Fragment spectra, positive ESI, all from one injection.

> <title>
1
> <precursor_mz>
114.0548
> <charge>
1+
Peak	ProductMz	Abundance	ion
1	57.034	6
2	67.054	19
3	68.049	259	C4H6N+ (loss of CH2O2)
4	69.033	19	C4H5O+ (loss of CH3NO)
5	69.070	76
6	70.065	29	C4H8N+ (loss of CO2)
7	71.068	6
8	72.044	15	C3H6NO+ (loss of C2H2O)
9	72.937	18
10	73.064	17
11	79.054	70
12	82.028	6
13	86.060	7
14	95.049	6
15	96.044	61	C5H6NO+ (loss of H2O)
16	96.081	36
17	97.028	9
18	97.064	31
19	114.055	999	C5H8NO2+ precursor
//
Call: Likely formula C5H7NO2 ([M+H]+, ion C5H8NO2+). RT = 122 s.
Structure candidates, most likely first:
  1-Pyrroline-5-carboxylic acid, O=C(O)C1CCC=N1 as [M+H]+ 25%
  4-hydroxyproline, O=C(O)C1CC(O)CN1 as [M+H-H2O]+ 10%
  Propargylglycine, C#CCC(N)C(=O)O as [M+H]+ 6%
  none of these 59%

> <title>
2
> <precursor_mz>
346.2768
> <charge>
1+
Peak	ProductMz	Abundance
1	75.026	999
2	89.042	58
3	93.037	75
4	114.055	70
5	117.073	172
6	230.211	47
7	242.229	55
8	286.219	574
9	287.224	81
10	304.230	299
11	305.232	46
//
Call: Neutral losses: C3H6 to 304.230. Formula candidates: C19H40NO2S+ (79% of fragment height). If right, neutral C19H39NO2S, [M+H]+. Assuming C19H40NO2S+: fragment formulas: 304.230 C16H34NO2S+, 286.219 C16H32NOS+, 230.211 C13H28NO2+, 117.073 C6H13S+, 114.055 C5H8NO2+, 93.037 C3H9OS+, 89.042 C4H9S+, 75.026 C3H7S+. RT = 123 s

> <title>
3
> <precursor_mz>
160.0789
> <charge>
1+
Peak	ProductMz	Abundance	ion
1	69.033	22
2	70.065	181	C4H8N+ (loss of C3H6OS)
3	72.937	36
4	74.042	33
5	75.026	225	C3H7S+ (loss of C4H7NO)
6	85.065	52	C5H9O+ (loss of C2H5NS)
7	86.060	999	C4H8NO+ (loss of C3H6S)
8	87.044	153
9	92.052	169	C3H10NS+ (loss of C4H4O)
10	97.969	45
11	100.076	40
12	101.060	30
13	104.070	82
14	113.071	118
15	113.964	261
16	114.055	122
17	114.091	24
18	115.086	29
19	117.070	24
20	118.032	332	C4H8NOS+ (loss of C3H6)
21	133.065	107
22	136.043	56
23	141.959	29
24	160.079	28	C7H14NOS+ precursor
//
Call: Tentative composition C7H14NOS+. RT = 123 s

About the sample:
Organisms in the study include: Aspergillaceae sp., Meruliaceae sp.
MS platform: Q Exactive Plus
Preparation in this study: Swabs extracted in ethanol, dried and reconstituted in 5% acetonitrile/water with 0.1% formic acid; wood shavings (20 mg) extracted in 50/50 methanol/water overnight; reversed-phase LC-MS/MS on Q Exactive Plus.
Extract: 50/50 methanol/water
Material: unwetted wood shavings
Project: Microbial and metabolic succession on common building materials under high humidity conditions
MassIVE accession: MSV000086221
